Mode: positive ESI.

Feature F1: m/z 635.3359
{"mz_array": [67.054,81.070,83.085,93.070,95.085,97.101,107.085,109.065,109.101,111.082,119.086,121.101,123.081,125.096,133.101,149.096,163.112,189.115,227.127,249.109,415.233,447.235], "intensity_array": [261,344,330,339,411,560,454,264,399,257,250,256,270,1000,314,251,426,494,939,863,278,277], "label": ["C5H7+","C6H9+","C6H11+","C7H9+","C7H11+","C7H13+","C8H11+","C7H9O+","C8H13+","C7H11O+","C9H11+","","","","C10H13+","","C11H15O+","","","C12H18NaO4+","",""]}
Interpretation: Ion formula probably C32H52NaO11+. This ion alone may not settle the call. Estimated probability 0.81. Eluted at 298 s.

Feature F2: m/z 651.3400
{"mz_array": [81.070,83.049,93.070,95.049,95.085,97.065,97.101,99.044,107.086,109.065,109.101,111.081,121.101,123.080,125.096,133.101,145.103,149.096,167.107,189.114,211.094,227.127], "intensity_array": [358,302,401,290,493,301,508,419,509,286,392,282,300,425,1000,395,267,298,263,302,391,574], "label": ["C6H9+","C5H7O+","C7H9+","C6H7O+","C7H11+","C6H9O+","C7H13+","C5H7O2+","C8H11+","C7H9O+","C8H13+","C7H11O+","","","","C10H13+","","","C10H15O2+","","","C12H19O4+"]}
Interpretation: Ion formula probably C34H51O12+. This spectrum alone may not be enough to confirm it. Estimated probability 0.70. Eluted at 299 s.

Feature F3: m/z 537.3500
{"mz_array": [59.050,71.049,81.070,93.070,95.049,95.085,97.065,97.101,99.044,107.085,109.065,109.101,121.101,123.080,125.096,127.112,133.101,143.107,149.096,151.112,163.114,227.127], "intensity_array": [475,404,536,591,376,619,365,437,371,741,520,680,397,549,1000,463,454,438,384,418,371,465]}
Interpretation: Small ions: 133.101 C10H13+, 109.101 C8H13+, 107.085 C8H11+, 97.101 C7H13+, 95.085 C7H11+, 93.070 C7H9+, 81.070 C6H9+, 59.050 C3H7O+. Eluted at 302 s.

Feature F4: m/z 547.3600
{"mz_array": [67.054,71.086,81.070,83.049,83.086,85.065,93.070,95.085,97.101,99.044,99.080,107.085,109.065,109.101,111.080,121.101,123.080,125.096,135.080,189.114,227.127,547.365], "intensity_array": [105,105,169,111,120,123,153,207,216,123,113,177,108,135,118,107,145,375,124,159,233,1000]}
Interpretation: Small ions: 109.101 C8H13+, 107.085 C8H11+, 97.101 C7H13+, 95.085 C7H11+, 93.070 C7H9+, 83.086 C6H11+, 81.070 C6H9+, 71.086 C5H11+, 67.054 C5H7+. Ranked ion formulas (unconfirmed): C32H51O7+ 0.22. Eluted at 301 s.

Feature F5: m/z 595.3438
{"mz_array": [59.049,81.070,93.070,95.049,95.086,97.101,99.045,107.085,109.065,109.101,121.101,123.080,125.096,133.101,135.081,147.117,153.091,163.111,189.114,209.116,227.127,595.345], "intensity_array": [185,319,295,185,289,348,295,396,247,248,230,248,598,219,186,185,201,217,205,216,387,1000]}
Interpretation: Small ions: 147.117 C11H15+, 133.101 C10H13+, 109.101 C8H13+, 97.101 C7H13+, 95.086 C7H11+, 93.070 C7H9+, 81.070 C6H9+, 59.049 C3H7O+. Ranked ion formulas (unconfirmed): C32H51O10+ 0.10. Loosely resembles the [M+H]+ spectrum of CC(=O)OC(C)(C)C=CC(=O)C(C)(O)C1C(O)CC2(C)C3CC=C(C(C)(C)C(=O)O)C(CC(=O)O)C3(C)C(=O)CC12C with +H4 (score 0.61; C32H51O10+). Eluted at 300 s.

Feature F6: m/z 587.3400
{"mz_array": [55.055,59.049,67.054,71.049,81.070,83.049,83.086,93.070,95.085,97.101,99.044,107.085,109.101,123.080,125.096,135.080,143.107,153.091,189.112,227.127,399.238,447.346], "intensity_array": [136,1000,211,129,182,190,167,170,140,431,139,334,319,128,722,138,181,139,494,676,219,141], "label": ["C4H7+","C3H7O+","C5H7+","C4H7O+","C6H9+","C5H7O+","C6H11+","C7H9+","C7H11+","C7H13+","C5H7O2+","C8H11+","C8H13+","","","","C8H15O2+","C9H13O2+","C9H17O4+","C12H19O4+","C21H35O7+","C28H47O4+"]}
Interpretation: Ion formula probably C30H51O11+. Eluted at 300 s.

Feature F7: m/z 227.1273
{"mz_array": [55.055,67.054,81.070,83.085,93.070,97.101,105.935,107.085,109.101,123.080,123.945,125.096,127.112,128.951,146.961,163.940,163.967,181.951,186.956,189.112,209.156,227.127], "intensity_array": [135,188,101,122,110,381,115,171,333,118,112,528,106,255,224,670,161,380,243,294,120,1000], "label": ["C4H7+","C5H7+","C6H9+","C6H11+","C7H9+","C7H13+","","C8H11+","C8H13+","","","","C8H15O+","","","","","","","C9H17O4+","","C12H19O4+ precursor"]}
Interpretation: Ion formula C12H19O4+; adduct and structure open. Possibly formed in the source. Estimated probability 0.97. Eluted at 298 s.

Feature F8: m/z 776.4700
{"mz_array": [55.055,67.054,81.070,83.085,93.070,95.085,97.101,99.080,107.085,109.101,121.101,123.080,125.096,135.081,153.091,189.112,227.127,245.137,291.195,397.222,415.233,447.348], "intensity_array": [155,162,172,199,164,192,380,123,274,160,141,154,715,124,152,494,1000,195,117,137,220,145], "label": ["C4H7+","C5H7+","C6H9+","C6H11+","C7H9+","C7H11+","C7H13+","C6H11O+","C8H11+","C8H13+","","","","","C9H13O2+","C9H17O4+","C12H19O4+","C12H21O5+","C18H27O3+","C21H33O7+","C21H35O8+","C28H47O4+"]}
Interpretation: Ion formula probably C39H70NO14+. A better scan would help confirm this. Estimated probability 0.67. Eluted at 302 s.

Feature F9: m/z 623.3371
{"mz_array": [67.054,81.070,83.086,89.060,93.070,95.085,97.101,99.044,107.085,109.101,111.080,123.080,125.096,133.103,153.091,189.112,209.115,211.094,227.127,435.234,437.222,623.338], "intensity_array": [137,162,160,128,180,166,285,138,224,135,129,128,464,128,137,228,415,390,362,294,223,1000], "label": ["C5H7+","C6H9+","C6H11+","C4H9O2+","C7H9+","C7H11+","C7H13+","C5H7O2+","C8H11+","C8H13+","C7H11O+","","","","C9H13O2+","C9H17O4+","C10H18NaO3+","C9H16NaO4+","","","","C31H52NaO11+ precursor"]}
Interpretation: Likely formula C31H52O11 ([M+Na]+, ion C31H52NaO11+). A better scan would help confirm this. Estimated probability 0.76. Eluted at 301 s.

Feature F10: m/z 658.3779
{"mz_array": [81.070,83.086,93.070,95.085,97.101,107.085,121.101,125.096,135.117,145.101,153.091,163.111,171.101,181.122,189.112,227.127,228.131,397.222,415.232,453.248,454.251,623.341], "intensity_array": [69,84,84,93,191,133,65,335,135,73,77,236,72,64,279,1000,135,268,151,202,64,69], "label": ["C6H9+","C6H11+","C7H9+","C7H11+","C7H13+","C8H11+","","","C10H15+","C11H13+","C9H13O2+","C11H15O+","C9H15O3+","C11H17O2+","C9H17O4+","C12H19O4+","","C21H33O7+","C21H35O8+","C24H37O8+","","C33H51O11+"]}
Interpretation: Ion formula probably C33H56NO12+. This ion alone may not settle the call. Estimated probability 0.79. Eluted at 299 s.

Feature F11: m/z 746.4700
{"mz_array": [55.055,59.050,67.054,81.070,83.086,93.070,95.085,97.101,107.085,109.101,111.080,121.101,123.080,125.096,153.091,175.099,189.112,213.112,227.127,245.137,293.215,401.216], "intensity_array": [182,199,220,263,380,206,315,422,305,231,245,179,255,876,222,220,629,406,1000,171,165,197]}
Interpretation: Small ions: 109.101 C8H13+, 107.085 C8H11+, 97.101 C7H13+, 93.070 C7H9+, 83.086 C6H11+, 81.070 C6H9+, 67.054 C5H7+, 59.050 C3H7O+, 55.055 C4H7+. Eluted at 303 s.

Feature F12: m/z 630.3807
{"mz_array": [55.055,81.070,83.086,93.070,95.085,97.101,107.085,109.101,125.096,133.101,135.117,151.112,153.091,163.111,189.112,227.127,228.131,245.141,253.142,369.227,387.237,453.248], "intensity_array": [101,130,118,152,150,262,198,135,491,145,174,116,109,285,359,1000,161,108,109,241,178,145], "label": ["C4H7+","C6H9+","C6H11+","C7H9+","C7H11+","C7H13+","C8H11+","C8H13+","","C10H13+","C10H15+","C10H15O+","C9H13O2+","C11H15O+","C9H17O4+","C12H19O4+","","","C14H21O4+","C20H33O6+","C20H35O7+","C24H37O8+"]}
Interpretation: Likely formula C32H52O11 ([M+NH4]+, ion C32H56NO11+). Estimated probability 0.75. Eluted at 297 s.

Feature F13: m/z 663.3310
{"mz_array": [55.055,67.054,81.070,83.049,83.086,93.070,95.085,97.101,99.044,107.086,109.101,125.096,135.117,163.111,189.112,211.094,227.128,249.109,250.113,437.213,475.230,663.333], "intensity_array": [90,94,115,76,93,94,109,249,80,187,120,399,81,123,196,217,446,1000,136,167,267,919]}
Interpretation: Small ions: 135.117 C10H15+, 109.101 C8H13+, 107.086 C8H11+, 97.101 C7H13+, 95.085 C7H11+, 93.070 C7H9+, 83.086 C6H11+, 81.070 C6H9+, 67.054 C5H7+, 55.055 C4H7+. Eluted at 299 s.

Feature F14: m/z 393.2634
{"mz_array": [71.086,81.070,85.065,93.070,95.085,99.044,99.080,107.085,109.065,109.101,111.080,119.086,121.101,123.042,123.080,125.096,133.101,135.080,149.023,151.112,163.111,393.262], "intensity_array": [77,93,61,99,90,96,83,108,89,102,56,58,91,93,78,150,73,61,103,57,74,1000], "label": ["C5H11+","C6H9+","C5H9O+","C7H9+","C7H11+","C5H7O2+","C6H11O+","C8H11+","C7H9O+","C8H13+","C7H11O+","C9H11+","","C5H8NaO2+","","","C10H13+","","","C10H15O+","C11H15O+","C21H38NaO5+ precursor"]}
Interpretation: Likely formula C21H38O5 ([M+Na]+, ion C21H38NaO5+). A better scan would help confirm this. Estimated probability 0.74. Eluted at 300 s.

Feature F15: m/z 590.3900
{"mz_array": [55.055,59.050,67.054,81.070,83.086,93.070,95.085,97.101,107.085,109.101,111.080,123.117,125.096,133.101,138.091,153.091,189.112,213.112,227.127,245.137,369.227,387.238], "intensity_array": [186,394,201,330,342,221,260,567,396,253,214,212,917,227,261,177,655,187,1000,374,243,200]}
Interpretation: Small ions: 133.101 C10H13+, 109.101 C8H13+, 107.085 C8H11+, 97.101 C7H13+, 93.070 C7H9+, 83.086 C6H11+, 81.070 C6H9+, 67.054 C5H7+, 59.050 C3H7O+, 55.055 C4H7+. Ranked ion formulas (unconfirmed): C30H56NO10+ 0.21. Eluted at 300 s.

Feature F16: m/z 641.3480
{"mz_array": [59.049,81.070,85.065,93.070,95.085,97.101,99.044,107.085,109.065,109.101,111.080,119.085,121.101,123.080,125.096,133.101,137.096,149.096,153.091,163.111,189.115,227.127], "intensity_array": [276,393,231,436,411,409,354,519,272,449,230,273,321,254,783,314,243,229,289,374,414,1000], "label": ["C3H7O+","C6H9+","C5H9O+","C7H9+","C7H11+","C7H13+","C5H7O2+","C8H11+","C7H9O+","C8H13+","C7H11O+","C9H11+","","","","C10H13+","C9H13O+","","C9H13O2+","C11H15O+","",""]}
Interpretation: Ion formula probably C31H54NaO12+. This ion alone may not settle the call. Estimated probability 0.80. Eluted at 301 s.

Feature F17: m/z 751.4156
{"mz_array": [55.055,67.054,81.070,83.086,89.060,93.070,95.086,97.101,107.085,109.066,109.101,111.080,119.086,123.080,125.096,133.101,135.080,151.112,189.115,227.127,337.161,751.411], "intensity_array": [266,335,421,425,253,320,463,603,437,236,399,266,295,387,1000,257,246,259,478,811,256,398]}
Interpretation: Small ions: 119.086 C9H11+, 109.101 C8H13+, 97.101 C7H13+, 95.086 C7H11+, 89.060 C4H9O2+, 83.086 C6H11+, 81.070 C6H9+, 67.054 C5H7+, 55.055 C4H7+. Commonly read as 89.060 (polyethylene glycol unit), though other structures fit. Eluted at 303 s.

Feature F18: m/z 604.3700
{"mz_array": [55.055,59.050,67.055,81.070,83.049,83.085,93.070,95.085,97.101,107.085,109.101,111.080,121.101,123.080,125.096,143.107,153.091,163.112,189.112,227.127,228.131,245.137], "intensity_array": [187,414,201,233,200,276,174,227,454,318,239,162,168,187,831,186,177,162,575,1000,195,320], "label": ["C4H7+","C3H7O+","C5H7+","C6H9+","C5H7O+","C6H11+","C7H9+","C7H11+","C7H13+","C8H11+","C8H13+","C7H11O+","","","","C8H15O2+","C9H13O2+","C11H15O+","C9H17O4+","C12H19O4+","","C12H21O5+"]}
Interpretation: Ion formula probably C30H54NO11+. Eluted at 302 s.

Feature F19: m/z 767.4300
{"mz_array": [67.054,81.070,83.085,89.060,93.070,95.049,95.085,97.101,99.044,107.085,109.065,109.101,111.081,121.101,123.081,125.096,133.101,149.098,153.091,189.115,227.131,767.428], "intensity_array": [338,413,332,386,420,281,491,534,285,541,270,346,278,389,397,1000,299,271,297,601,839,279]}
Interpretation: Small ions: 133.101 C10H13+, 109.101 C8H13+, 107.085 C8H11+, 97.101 C7H13+, 95.085 C7H11+, 93.070 C7H9+, 89.060 C4H9O2+, 83.085 C6H11+, 81.070 C6H9+, 67.054 C5H7+. Commonly read as 89.060 (polyethylene glycol unit), though other structures fit. Eluted at 302 s.

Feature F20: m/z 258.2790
{"mz_array": [55.055,57.070,58.065,62.060,69.071,71.086,81.071,83.086,93.071,95.086,97.101,99.080,107.086,125.096,143.108,153.093,171.104,189.112,240.268,258.278], "intensity_array": [37,41,512,74,21,135,34,52,28,26,151,103,45,209,37,26,37,213,55,1000], "label": ["C4H7+","C4H9+","C3H8N+","C2H8NO+","C5H9+","C5H11+","C6H9+","C6H11+","","C7H11+","C7H13+","C6H11O+","","","","","","","C16H34N+","C16H36NO+ precursor"]}
Interpretation: Likely formula C16H35NO ([M+H]+, ion C16H36NO+). Estimated probability 0.79. Eluted at 298 s.

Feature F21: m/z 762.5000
{"mz_array": [55.055,67.054,79.054,81.070,83.086,93.070,95.085,97.101,107.085,109.101,111.080,125.096,153.091,171.102,189.112,213.112,227.127,228.131,245.138,397.222,399.237,415.232], "intensity_array": [117,126,107,131,202,129,133,380,220,160,116,640,129,113,510,109,1000,157,174,164,142,198], "label": ["C4H7+","C5H7+","C6H7+","C6H9+","C6H11+","C7H9+","C7H11+","C7H13+","C8H11+","C8H13+","C7H11O+","","C9H13O2+","C9H15O3+","C9H17O4+","C11H17O4+","C12H19O4+","","C12H21O5+","C21H33O7+","C21H35O7+","C21H35O8+"]}
Interpretation: Likely formula C39H68O13 ([M+NH4]+, ion C39H72NO13+). Estimated probability 0.71. Eluted at 301 s.

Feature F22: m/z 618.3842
{"mz_array": [67.054,81.070,83.086,93.070,95.085,97.101,107.085,109.101,111.080,123.117,125.096,133.101,153.091,171.101,189.112,213.112,227.127,245.137,397.222,413.253,415.232,583.347], "intensity_array": [107,156,185,114,117,349,178,98,108,166,579,104,123,109,470,151,1000,108,231,298,234,104], "label": ["C5H7+","C6H9+","C6H11+","C7H9+","C7H11+","C7H13+","C8H11+","C8H13+","C7H11O+","C9H15+","","C10H13+","C9H13O2+","C9H15O3+","C9H17O4+","C11H17O4+","C12H19O4+","C12H21O5+","C21H33O7+","C22H37O7+","C21H35O8+","C31H51O10+"]}
Interpretation: Ion formula probably C31H56NO11+. Eluted at 301 s.

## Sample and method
Species: Homo sapiens
Acquired on: Q Exactive
Preparation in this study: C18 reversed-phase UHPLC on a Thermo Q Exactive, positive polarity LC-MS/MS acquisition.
Material: feces
Method: C18 RP-UHPLC, positive mode, Q Exactive
Title: ONR HumanStudy
Accession: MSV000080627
